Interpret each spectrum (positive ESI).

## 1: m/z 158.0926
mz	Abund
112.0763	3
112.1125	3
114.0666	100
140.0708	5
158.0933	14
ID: Ion formula probably C6H12N3O2+. Estimated probability 0.57. Elutes at 411 s.
Peaks:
114.0666 = C4H8N3O+ (loss of C2H4O)
158.0933 = C6H12N3O2+ (precursor)

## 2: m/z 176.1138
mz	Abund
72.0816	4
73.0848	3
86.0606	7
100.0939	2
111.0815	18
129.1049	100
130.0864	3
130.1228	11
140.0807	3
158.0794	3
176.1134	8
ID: Unknown. Elutes at 412 s.

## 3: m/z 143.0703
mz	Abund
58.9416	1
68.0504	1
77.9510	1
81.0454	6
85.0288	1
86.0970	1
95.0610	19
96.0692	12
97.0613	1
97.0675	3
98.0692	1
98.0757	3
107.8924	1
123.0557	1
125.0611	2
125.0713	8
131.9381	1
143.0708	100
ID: Ion formula probably C7H11O3+. This spectrum alone may not be enough to confirm it. Elutes at 414 s.

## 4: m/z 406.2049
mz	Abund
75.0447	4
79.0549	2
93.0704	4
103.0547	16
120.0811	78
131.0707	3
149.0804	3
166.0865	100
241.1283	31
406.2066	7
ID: Tentative formulas, best first: C16H33NNaO9+ (100% of fragment height). Small ions: 120.0811 C8H10N+, 103.0547 C8H7+. Elutes at 422 s.

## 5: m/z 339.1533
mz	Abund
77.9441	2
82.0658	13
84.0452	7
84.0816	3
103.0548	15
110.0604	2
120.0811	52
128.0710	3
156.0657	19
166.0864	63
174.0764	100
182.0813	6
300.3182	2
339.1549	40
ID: Small ions: 120.0811 C8H10N+, 103.0548 C8H7+, 84.0452 C4H6NO+, 82.0658 C5H8N+. Elutes at 425 s.

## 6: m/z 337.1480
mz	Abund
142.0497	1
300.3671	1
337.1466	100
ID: The ion is C12H26NaO9+. Another ion of the same compound would help confirm this. Elutes at 427 s.

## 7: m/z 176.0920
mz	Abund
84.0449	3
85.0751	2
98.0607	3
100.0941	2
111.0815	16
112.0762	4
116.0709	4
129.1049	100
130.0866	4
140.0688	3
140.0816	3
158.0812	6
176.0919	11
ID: The ion is C7H14NO4+. Much of the strong signal is not assigned to this ion. The spectrum may be mixed. Elutes at 432 s.

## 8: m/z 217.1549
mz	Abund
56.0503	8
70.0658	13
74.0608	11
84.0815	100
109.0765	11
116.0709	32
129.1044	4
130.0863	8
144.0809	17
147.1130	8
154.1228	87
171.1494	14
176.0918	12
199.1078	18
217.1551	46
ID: [M+H]+ of C10H20N2O3; a weak lead is Ornithine-C5:0, CCCCC(=O)NC(CCCN)C(=O)O or something close to it. Class: Carboxylic acids and derivatives. Estimated probability 0.56. Elutes at 440 s.
Ranked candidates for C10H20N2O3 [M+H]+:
0.08 Lys-C4:0, CCCC(=O)NC(CCCCN)C(=O)O
0.06 Ornithine-C5:0, CCCCC(=O)NC(CCCN)C(=O)O
0.86 not listed
Peaks:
56.0503 = C3H6N+ (loss of C7H15NO3)
70.0658 = C4H8N+ (loss of C6H13NO3)
74.0608 = C3H8NO+ (loss of C7H13NO2)
84.0815 = C5H10N+ (loss of C5H11NO3)
109.0765 = C6H9N2+ (loss of C4H12O3)
116.0709 = C5H10NO2+ (loss of C5H11NO)
130.0863 = C6H12NO2+ (loss of C4H9NO)
147.1130 = C6H15N2O2+ (loss of C4H6O)
154.1228 = C9H16NO+ (loss of CH5NO2)
171.1494 = C9H19N2O+ (loss of CH2O2)
217.1551 = C10H21N2O3+ (precursor)

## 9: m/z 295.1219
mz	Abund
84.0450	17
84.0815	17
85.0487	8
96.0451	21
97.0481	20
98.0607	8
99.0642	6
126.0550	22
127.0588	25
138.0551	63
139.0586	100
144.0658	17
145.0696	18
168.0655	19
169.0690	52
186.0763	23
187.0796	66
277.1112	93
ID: The ion is C11H20NO8+. What was isolated is the M+1 isotope of that ion. Elutes at 455 s.

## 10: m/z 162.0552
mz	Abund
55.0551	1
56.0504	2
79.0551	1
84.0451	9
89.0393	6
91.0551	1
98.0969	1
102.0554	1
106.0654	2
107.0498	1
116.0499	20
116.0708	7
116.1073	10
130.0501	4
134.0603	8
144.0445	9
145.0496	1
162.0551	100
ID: C9H8NO2+; most likely C9H7NO2 as [M+H]+. No structure assigned. Estimated probability 0.86. Elutes at 463 s.
Ranked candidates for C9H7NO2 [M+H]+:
0.07 2,8-Quinolinediol, O=c1ccc2cccc(O)c2[nH]1
0.07 Quinoline-4,8-diol, Oc1ccnc2c(O)cccc12
0.04 3-hydroxy-1H-quinolin-2-one, O=c1[nH]c2ccccc2cc1O
0.04 4,6-Dihydroxyquinoline, O=c1cc[nH]c2ccc(O)cc12
0.03 1,5-isoquinolinediol, O=c1[nH]ccc2c(O)cccc12
0.75 not listed
Peaks:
79.0551 = C6H7+ (loss of C3HNO2)
89.0393 = C7H5+ (loss of C2H3NO2)
106.0654 = C7H8N+ (loss of C2O2)
107.0498 = C7H7O+ (loss of C2HNO)
116.0499 = C8H6N+ (loss of CH2O2)
134.0603 = C8H8NO+ (loss of CO)
144.0445 = C9H6NO+ (loss of H2O)
162.0551 = C9H8NO2+ (precursor)

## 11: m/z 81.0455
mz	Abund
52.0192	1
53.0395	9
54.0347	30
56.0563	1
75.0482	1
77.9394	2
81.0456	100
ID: Tentative formulas, best first: C4H5N2+ (65% of fragment height). Top candidate: [M+H]+ of C4H4N2. If C4H5N2+: peaks explained: 54.0347 C3H4N+, 52.0192 C3H2N+. Mass differences fit HCN to 54.0347. Elutes at 472 s.

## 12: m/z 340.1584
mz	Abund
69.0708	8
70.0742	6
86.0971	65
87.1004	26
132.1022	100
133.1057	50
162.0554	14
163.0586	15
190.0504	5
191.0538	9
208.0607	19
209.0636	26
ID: Small ions: 86.0971 C5H12N+, 69.0708 C5H9+. Elutes at 473 s.

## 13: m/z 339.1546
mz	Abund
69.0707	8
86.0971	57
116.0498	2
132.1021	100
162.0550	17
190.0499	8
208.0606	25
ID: Ion formula probably C16H23N2O6+. Class: Carboxylic acids and derivatives. Estimated probability 0.66. Elutes at 475 s.
Peaks:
69.0707 = C5H9+
86.0971 = C5H12N+
132.1021 = C6H14NO2+
162.0550 = C9H8NO2+ (loss of C7H15NO4)
190.0499 = C10H8NO3+ (loss of C6H15NO3)
208.0606 = C10H10NO4+ (loss of C6H13NO2)

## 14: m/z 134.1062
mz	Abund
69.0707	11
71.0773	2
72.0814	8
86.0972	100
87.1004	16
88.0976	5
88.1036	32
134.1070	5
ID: Small ions: 86.0972 C5H12N+, 72.0814 C4H10N+, 69.0707 C5H9+. Elutes at 480 s.

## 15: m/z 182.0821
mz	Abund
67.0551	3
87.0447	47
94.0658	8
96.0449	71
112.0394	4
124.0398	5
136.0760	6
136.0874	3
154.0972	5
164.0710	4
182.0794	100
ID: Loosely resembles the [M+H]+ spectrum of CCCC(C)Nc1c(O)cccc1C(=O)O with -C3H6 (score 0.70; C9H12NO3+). Tentative formulas, best first: C9H12NO3+ (82% of fragment height). Top candidate: [M+H]+ of C9H11NO3. If C9H12NO3+: main product ions: 164.0710 C9H10NO2+, 136.0760 C8H10NO+, 124.0398 C6H6NO2+, 112.0394 C5H6NO2+, 96.0449 C5H6NO+, 94.0658 C6H8N+, 87.0447 C4H7O2+, 67.0551 C5H7+. Elutes at 485 s.

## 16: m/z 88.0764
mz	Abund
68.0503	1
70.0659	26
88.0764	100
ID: The ion is C4H10NO+. May be an in-source fragment. Estimated probability 0.92. Elutes at 486 s.
Peaks:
70.0659 = C4H8N+ (loss of H2O)
88.0764 = C4H10NO+ (precursor)

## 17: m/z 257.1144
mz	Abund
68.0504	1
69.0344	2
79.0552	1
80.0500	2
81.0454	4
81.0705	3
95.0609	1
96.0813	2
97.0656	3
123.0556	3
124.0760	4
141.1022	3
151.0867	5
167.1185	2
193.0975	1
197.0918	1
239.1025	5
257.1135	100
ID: Ion formula probably C11H17N2O5+. Estimated probability 0.73. Elutes at 494 s.
Peaks:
68.0504 = C4H6N+ (loss of C7H11NO5)
69.0344 = C4H5O+ (loss of C7H12N2O4)
79.0552 = C6H7+ (loss of C5H10N2O5)
80.0500 = C5H6N+ (loss of C6H11NO5)
81.0454 = C4H5N2+ (loss of C7H12O5)
81.0705 = C6H9+ (loss of C5H8N2O5)
95.0609 = C5H7N2+ (loss of C6H10O5)
96.0813 = C6H10N+ (loss of C5H7NO5)
97.0656 = C6H9O+ (loss of C5H8N2O4)
123.0556 = C6H7N2O+ (loss of C5H10O4)
124.0760 = C7H10NO+ (loss of C4H7NO4)
141.1022 = C7H13N2O+ (loss of C4H4O4)
151.0867 = C8H11N2O+ (loss of C3H6O4)
167.1185 = C9H15N2O+ (loss of C2H2O4)
193.0975 = C10H13N2O2+ (loss of CH2O2 + H2O)
197.0918 = C9H13N2O3+ (loss of C2H4O2)
239.1025 = C11H15N2O4+ (loss of H2O)
257.1135 = C11H17N2O5+ (precursor)

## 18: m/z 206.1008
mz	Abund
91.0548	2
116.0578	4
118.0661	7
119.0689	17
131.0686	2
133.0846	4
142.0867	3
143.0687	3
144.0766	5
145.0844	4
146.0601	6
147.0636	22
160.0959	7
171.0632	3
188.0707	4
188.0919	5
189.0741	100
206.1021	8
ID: Reads as magnesium adduct ion (MgC8H17NO2Na+). Estimated probability 0.74. Elutes at 500 s.

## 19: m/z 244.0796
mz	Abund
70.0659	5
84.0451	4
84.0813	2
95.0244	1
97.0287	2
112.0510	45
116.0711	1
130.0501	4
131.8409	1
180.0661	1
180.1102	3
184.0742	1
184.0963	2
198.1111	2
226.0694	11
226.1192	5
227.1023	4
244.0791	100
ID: The ion is C8H15NNaO6+. This scan alone may not settle the call. Elutes at 514 s.

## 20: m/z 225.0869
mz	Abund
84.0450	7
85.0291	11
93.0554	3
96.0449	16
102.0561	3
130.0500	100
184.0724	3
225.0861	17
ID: Mass differences fit C5H7NO3 to 96.0449. Small ions: 130.0500 C5H8NO3+, 96.0449 C5H6NO+, 85.0291 C4H5O2+, 84.0450 C4H6NO+. Elutes at 536 s.

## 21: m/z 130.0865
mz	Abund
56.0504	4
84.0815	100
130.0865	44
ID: Tentatively Pipecolic acid, O=C(O)C1CCCCN1 (C6H11NO2, [M+H]+). Class: Carboxylic acids and derivatives. Estimated probability 0.67. Elutes at 538 s.
Ranked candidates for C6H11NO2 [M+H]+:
0.67 Pipecolic acid, O=C(O)C1CCCCN1
0.33 not listed
Peaks:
56.0504 = C3H6N+ (loss of C3H6O2)
84.0815 = C5H10N+ (loss of CH2O2)
130.0865 = C6H12NO2+ (precursor)

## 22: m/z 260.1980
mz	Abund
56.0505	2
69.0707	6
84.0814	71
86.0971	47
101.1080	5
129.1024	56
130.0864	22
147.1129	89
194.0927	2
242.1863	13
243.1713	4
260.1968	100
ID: C12H26N3O3+; most likely C12H25N3O3 as [M+H]+. No structure assigned. Class: Carboxylic acids and derivatives. Estimated probability 1.00. Elutes at 546 s.
Ranked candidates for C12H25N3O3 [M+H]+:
0.20 isoleucyl-lysine, CCC(C)C(N)C(=O)NC(CCCCN)C(=O)O
0.12 leucyllysine, CC(C)CC(N)C(=O)NC(CCCCN)C(=O)O
0.68 not listed
Peaks:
69.0707 = C5H9+ (loss of C7H17N3O3)
84.0814 = C5H10N+ (loss of C7H16N2O3)
86.0971 = C5H12N+ (loss of C7H14N2O3)
101.1080 = C5H13N2+ (loss of C7H13NO3)
129.1024 = C6H13N2O+ (loss of C6H13NO2)
130.0864 = C6H12NO2+ (loss of C6H14N2O)
147.1129 = C6H15N2O2+ (loss of C6H11NO)
242.1863 = C12H24N3O2+ (loss of H2O)
243.1713 = C12H23N2O3+ (loss of NH3)
260.1968 = C12H26N3O3+ (precursor)

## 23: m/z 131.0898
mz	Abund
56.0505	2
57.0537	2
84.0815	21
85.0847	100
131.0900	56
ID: The ion is C6H12NO2+. What was isolated is the M+1 isotope of that ion. Elutes at 549 s.

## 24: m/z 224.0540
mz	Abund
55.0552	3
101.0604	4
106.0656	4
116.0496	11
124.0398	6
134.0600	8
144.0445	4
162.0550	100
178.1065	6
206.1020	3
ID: C10H10NO5+; most likely C10H9NO5 as [M+H]+. No structure assigned. Estimated probability 0.87. The spectrum may be mixed. Elutes at 556 s.
Ranked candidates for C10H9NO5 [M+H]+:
0.45 2,3-dihydro-3,5-dihydroxy-2-oxo-3-indoleacetic acid, O=C(O)CC1(O)C(=O)Nc2ccc(O)cc21
0.55 not listed
Peaks:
116.0496 = C8H6N+ (loss of C2H4O5)
124.0398 = C6H6NO2+ (loss of C4H4O3)
134.0600 = C8H8NO+ (loss of C2H2O4)
144.0445 = C9H6NO+ (loss of CH4O4)
162.0550 = C9H8NO2+ (loss of CH2O3)

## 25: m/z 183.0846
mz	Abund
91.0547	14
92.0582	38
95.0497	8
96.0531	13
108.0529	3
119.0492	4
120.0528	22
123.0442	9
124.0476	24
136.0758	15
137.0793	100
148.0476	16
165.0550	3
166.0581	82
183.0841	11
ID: The ion is C9H12NO3+. What was isolated is the M+1 isotope of that ion. Elutes at 574 s.

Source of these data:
Organism or sample type: Homo sapiens
Mass spectrometer: Thermo Q Exactive HF hybrid Orbitrap
Clinical group: not peanut allergic (tolerant)
Material: feces
Sample metadata: allergic infant: Tolerant 8 yrs; chromatography: HILIC; SeQuant ZIC-pHILIC (150 x 2.1 mm,5um)
Data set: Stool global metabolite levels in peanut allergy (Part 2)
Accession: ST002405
